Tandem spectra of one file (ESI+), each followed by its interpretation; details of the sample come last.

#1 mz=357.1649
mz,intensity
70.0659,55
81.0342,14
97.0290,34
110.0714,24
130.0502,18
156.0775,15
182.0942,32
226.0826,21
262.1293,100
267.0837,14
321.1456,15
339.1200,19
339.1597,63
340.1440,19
Losses from the precursor: 2 H2O to 321.1456. By mass alone: 156.0775 C6H10N3O2+, 130.0502 C5H8NO3+, 110.0714 C5H8N3+, 97.0290 C5H5O2+, 81.0342 C5H5O+, 70.0659 C4H8N+. Observed at 171 s.

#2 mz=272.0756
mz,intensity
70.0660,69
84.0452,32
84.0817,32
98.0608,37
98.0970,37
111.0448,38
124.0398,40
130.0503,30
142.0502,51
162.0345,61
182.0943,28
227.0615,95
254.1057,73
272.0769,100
By mass alone: 142.0502 C6H8NO3+, 124.0398 C6H6NO2+, 111.0448 C6H7O2+, 98.0970 C6H12N+, 98.0608 C5H8NO+, 84.0817 C5H10N+, 84.0452 C4H6NO+, 70.0660 C4H8N+. Observed at 170 s.

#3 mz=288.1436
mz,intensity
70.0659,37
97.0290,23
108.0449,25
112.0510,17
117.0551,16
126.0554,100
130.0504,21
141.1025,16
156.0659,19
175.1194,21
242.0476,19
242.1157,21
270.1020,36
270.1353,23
Losses from the precursor: H2O to 270.1353. Main product ions: 270.1353 C13H20NO5+, 130.0504 C5H8NO3+, 126.0554 C6H8NO2+, 108.0449 C6H6NO+, 97.0290 C5H5O2+, 70.0659 C4H8N+. Tentative composition C13H22NO6+. Estimated probability 0.51. Observed at 170 s.

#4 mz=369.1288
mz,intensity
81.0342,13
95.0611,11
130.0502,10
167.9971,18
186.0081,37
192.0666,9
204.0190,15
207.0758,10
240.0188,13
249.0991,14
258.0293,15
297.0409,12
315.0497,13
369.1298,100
By mass alone: 130.0502 C5H8NO3+, 95.0611 C5H7N2+, 81.0342 C5H5O+. Observed at 172 s.

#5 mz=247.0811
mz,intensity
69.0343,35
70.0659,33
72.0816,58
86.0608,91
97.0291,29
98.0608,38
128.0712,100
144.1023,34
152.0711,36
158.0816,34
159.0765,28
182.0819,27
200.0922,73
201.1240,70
By mass alone: 152.0711 C8H10NO2+, 128.0712 C6H10NO2+, 98.0608 C5H8NO+, 97.0291 C5H5O2+, 86.0608 C4H8NO+, 72.0816 C4H10N+, 70.0659 C4H8N+, 69.0343 C4H5O+. Observed at 171 s.

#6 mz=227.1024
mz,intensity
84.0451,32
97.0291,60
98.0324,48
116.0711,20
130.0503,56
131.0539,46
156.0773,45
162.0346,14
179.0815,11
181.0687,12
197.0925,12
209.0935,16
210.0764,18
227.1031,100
Losses from the precursor: NH3 to 210.0764, H2O to 209.0935, CH2O to 197.0925. C10H15N2O4+; most likely C10H14N2O4 as [M+H]+. No structure assigned. Class: Carboxylic acids and derivatives. Estimated probability 0.86. Observed at 170 s.

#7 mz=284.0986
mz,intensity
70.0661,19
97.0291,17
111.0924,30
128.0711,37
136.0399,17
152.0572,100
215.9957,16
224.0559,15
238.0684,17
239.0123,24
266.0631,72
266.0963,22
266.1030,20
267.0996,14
Losses from the precursor: C5H8O4 to 152.0572. Tentative composition C10H14N5O5+. Estimated probability 0.57. Observed at 171 s.

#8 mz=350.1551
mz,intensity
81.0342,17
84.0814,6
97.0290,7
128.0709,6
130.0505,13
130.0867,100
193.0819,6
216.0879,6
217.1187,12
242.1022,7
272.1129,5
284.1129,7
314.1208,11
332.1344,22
Fragment formulas: 217.1187 C9H17N2O4+, 130.0867 C6H12NO2+, 130.0505 C5H8NO3+, 81.0342 C5H5O+. Tentative composition C13H24N3O8+. Estimated probability 0.56. Observed at 172 s.

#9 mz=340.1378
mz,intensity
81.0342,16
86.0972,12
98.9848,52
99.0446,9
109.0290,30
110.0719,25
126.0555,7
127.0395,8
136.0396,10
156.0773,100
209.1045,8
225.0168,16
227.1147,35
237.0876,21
By mass alone: 156.0773 C6H10N3O2+, 127.0395 C6H7O3+, 126.0555 C6H8NO2+, 110.0719 C5H8N3+, 109.0290 C6H5O2+, 99.0446 C5H7O2+, 86.0972 C5H12N+, 81.0342 C5H5O+. Observed at 170 s.

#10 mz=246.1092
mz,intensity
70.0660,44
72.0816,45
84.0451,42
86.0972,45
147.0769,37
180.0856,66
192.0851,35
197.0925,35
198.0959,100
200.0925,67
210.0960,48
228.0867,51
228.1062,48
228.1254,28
By mass alone: 147.0769 C5H11N2O3+, 86.0972 C5H12N+, 84.0451 C4H6NO+, 72.0816 C4H10N+, 70.0660 C4H8N+. Observed at 171 s.

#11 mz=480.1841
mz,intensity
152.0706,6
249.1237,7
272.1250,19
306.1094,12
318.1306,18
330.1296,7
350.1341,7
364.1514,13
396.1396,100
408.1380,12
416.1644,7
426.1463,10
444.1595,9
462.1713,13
Fragments: 364.1514 C17H22N3O6+, 318.1306 C12H20N3O7+, 272.1250 C11H18N3O5+. C18H30N3O12+; most likely C18H29N3O12 as [M+H]+. No structure assigned. Estimated probability 0.71. Observed at 172 s.

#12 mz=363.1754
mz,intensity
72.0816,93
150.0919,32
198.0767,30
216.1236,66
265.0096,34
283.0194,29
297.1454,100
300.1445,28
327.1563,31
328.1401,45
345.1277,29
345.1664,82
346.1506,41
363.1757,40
Losses from the precursor: NH3 to 346.1506, H2O to 345.1664, H2O + NH3 to 328.1401, 2 H2O to 327.1563. Tentative composition C15H27N2O8+. Another ion of the same compound would help confirm this. Estimated probability 0.90. Observed at 170 s.

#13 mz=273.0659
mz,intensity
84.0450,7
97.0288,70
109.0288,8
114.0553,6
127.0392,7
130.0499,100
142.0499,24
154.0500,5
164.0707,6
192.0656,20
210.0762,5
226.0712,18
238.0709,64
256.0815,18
By mass alone: 142.0499 C6H8NO3+, 130.0499 C5H8NO3+, 114.0553 C5H8NO2+, 109.0288 C6H5O2+, 97.0288 C5H5O2+, 84.0450 C4H6NO+. Formula candidates: C9H13N4O4S+ (score 0.20, explains 87%). Observed at 172 s.

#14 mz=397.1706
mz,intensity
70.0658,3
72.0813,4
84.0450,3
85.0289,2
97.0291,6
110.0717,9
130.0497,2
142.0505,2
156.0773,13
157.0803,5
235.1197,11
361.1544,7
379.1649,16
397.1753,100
Losses from the precursor: C6H10O5 to 235.1197. By mass alone: 156.0773 C6H10N3O2+, 142.0505 C6H8NO3+, 110.0717 C5H8N3+, 97.0291 C5H5O2+, 85.0289 C4H5O2+, 84.0450 C4H6NO+, 72.0813 C4H10N+, 70.0658 C4H8N+. Observed at 171 s.

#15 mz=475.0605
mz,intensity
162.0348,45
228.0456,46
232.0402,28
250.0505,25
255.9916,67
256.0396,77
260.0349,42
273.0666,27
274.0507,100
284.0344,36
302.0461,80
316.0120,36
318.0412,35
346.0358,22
No confident match or formula. Observed at 170 s.

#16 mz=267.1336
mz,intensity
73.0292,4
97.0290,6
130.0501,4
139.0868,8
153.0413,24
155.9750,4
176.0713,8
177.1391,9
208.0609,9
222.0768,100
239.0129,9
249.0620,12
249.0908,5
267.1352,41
Losses from the precursor: C2H7N to 222.0768. Tentative composition C13H19N2O4+. The call may need more than this one scan. Estimated probability 0.58. Observed at 172 s.

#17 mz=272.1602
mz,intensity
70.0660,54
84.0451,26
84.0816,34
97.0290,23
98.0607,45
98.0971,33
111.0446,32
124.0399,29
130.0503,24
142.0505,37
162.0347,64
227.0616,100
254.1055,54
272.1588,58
Tentative composition C12H22N3O4+. Another ion of the same compound would help confirm this. Estimated probability 0.86. Observed at 171 s.

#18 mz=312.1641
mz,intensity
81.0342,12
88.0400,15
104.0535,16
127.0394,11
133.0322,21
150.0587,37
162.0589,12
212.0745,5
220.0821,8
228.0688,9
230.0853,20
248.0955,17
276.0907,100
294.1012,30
By mass alone: 127.0394 C6H7O3+, 88.0400 C3H6NO2+, 81.0342 C5H5O+. Observed at 173 s.

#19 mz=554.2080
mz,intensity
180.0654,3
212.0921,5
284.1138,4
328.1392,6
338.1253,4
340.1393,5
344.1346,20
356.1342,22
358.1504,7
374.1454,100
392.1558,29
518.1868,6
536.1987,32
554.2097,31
Losses from the precursor: C6H12O6 to 374.1454. Observed at 171 s.

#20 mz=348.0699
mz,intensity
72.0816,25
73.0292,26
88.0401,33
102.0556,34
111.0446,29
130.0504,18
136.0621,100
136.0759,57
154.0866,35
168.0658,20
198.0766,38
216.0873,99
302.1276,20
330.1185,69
Main product ions: 136.0621 C5H6N5+, 111.0446 C6H7O2+, 102.0556 C4H8NO2+, 88.0401 C3H6NO2+, 73.0292 C3H5O2+, 72.0816 C4H10N+. [M+H]+ of C10H14N5O7P; a weak lead is adenosine 5'-monophosphate, Nc1ncnc2c1ncn2C1OC(COP(=O)(O)O)C(O)C1O or something close to it. Estimated probability 0.52. Observed at 172 s.
Structure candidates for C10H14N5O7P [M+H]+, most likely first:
adenosine 5'-monophosphate, Nc1ncnc2c1ncn2C1OC(COP(=O)(O)O)C(O)C1O (0.24)
2'-Adenylic acid, Nc1ncnc2c1ncn2C1OC(CO)C(O)C1OP(=O)(O)O (0.04)
7-(5-O-phosphono-ribofuranosyl)-7H-purin-2-amine, N=c1nc2ncn(C3OC(COP(=O)(O)O)C(O)C3O)c2c[nH]1 (0.03)
not listed (0.69)

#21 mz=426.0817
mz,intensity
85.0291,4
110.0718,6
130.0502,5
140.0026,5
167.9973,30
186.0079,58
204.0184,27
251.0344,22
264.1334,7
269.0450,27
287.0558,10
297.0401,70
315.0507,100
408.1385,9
Losses from the precursor: C5H7NO3 to 297.0401. By mass alone: 110.0718 C5H8N3+. Observed at 170 s.

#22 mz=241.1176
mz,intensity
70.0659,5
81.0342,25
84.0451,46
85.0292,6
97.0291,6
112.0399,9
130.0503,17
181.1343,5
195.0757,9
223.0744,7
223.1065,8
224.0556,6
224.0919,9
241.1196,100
Losses from the precursor: NH3 to 224.0919, C2H6O to 195.0757. C11H17N2O4+; most likely C11H16N2O4 as [M+H]+. No structure assigned. Class: Carboxylic acids and derivatives. Estimated probability 0.83. Observed at 171 s.

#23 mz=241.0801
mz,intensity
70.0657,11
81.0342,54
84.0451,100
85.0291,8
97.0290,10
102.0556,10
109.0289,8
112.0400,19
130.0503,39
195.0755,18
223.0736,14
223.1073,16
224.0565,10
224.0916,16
Losses from the precursor: CH2O2 to 195.0755. By mass alone: 130.0503 C5H8NO3+, 112.0400 C5H6NO2+, 102.0556 C4H8NO2+, 97.0290 C5H5O2+, 85.0291 C4H5O2+, 84.0451 C4H6NO+, 81.0342 C5H5O+, 70.0657 C4H8N+. Observed at 170 s.

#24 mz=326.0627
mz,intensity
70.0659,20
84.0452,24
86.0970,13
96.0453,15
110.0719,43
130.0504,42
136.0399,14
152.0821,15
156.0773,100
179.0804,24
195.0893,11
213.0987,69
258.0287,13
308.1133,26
By mass alone: 156.0773 C6H10N3O2+, 152.0821 C7H10N3O+, 130.0504 C5H8NO3+, 110.0719 C5H8N3+, 96.0453 C5H6NO+, 86.0970 C5H12N+, 84.0452 C4H6NO+, 70.0659 C4H8N+. Observed at 172 s.

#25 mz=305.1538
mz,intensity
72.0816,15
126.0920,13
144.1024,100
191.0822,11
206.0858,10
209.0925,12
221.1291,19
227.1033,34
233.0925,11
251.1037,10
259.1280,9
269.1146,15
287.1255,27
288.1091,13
Tentative composition C12H22N3O6+. The selected precursor is its M+1 isotope peak. Estimated probability 0.52. Observed at 172 s.

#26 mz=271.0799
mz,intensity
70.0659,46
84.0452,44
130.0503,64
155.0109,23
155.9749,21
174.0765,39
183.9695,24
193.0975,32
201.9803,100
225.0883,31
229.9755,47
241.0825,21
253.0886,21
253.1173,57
By mass alone: 130.0503 C5H8NO3+, 84.0452 C4H6NO+, 70.0659 C4H8N+. Observed at 170 s.

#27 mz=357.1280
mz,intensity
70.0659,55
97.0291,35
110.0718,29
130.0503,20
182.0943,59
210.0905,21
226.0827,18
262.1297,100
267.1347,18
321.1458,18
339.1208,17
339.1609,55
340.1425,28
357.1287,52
By mass alone: 130.0503 C5H8NO3+, 110.0718 C5H8N3+, 97.0291 C5H5O2+, 70.0659 C4H8N+. Observed at 172 s.

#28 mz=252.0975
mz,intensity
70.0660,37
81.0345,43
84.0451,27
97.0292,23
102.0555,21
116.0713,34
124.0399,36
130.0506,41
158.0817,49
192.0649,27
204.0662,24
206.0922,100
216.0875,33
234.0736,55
Losses from the precursor: CH2O2 to 206.0922. By mass alone: 158.0817 C7H12NO3+, 130.0506 C5H8NO3+, 124.0399 C6H6NO2+, 116.0713 C5H10NO2+, 97.0292 C5H5O2+, 84.0451 C4H6NO+, 81.0345 C5H5O+, 70.0660 C4H8N+. Observed at 172 s.

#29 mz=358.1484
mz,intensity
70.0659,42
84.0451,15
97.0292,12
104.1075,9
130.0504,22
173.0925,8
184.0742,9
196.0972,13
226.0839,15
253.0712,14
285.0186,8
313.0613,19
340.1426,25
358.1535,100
Losses from the precursor: C6H10O5 to 196.0972. By mass alone: 173.0925 C7H13N2O3+, 130.0504 C5H8NO3+, 104.1075 C5H14NO+, 97.0292 C5H5O2+, 84.0451 C4H6NO+, 70.0659 C4H8N+. Observed at 171 s.

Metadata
Source given for the study: cereal vinegar sediment (food)
Mass spectrometer: Q Exactive HF-X
Sample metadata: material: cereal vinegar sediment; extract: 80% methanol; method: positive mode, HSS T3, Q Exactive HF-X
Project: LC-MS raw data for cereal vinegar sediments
Keywords: cereal vinegar sediment, LC-MS
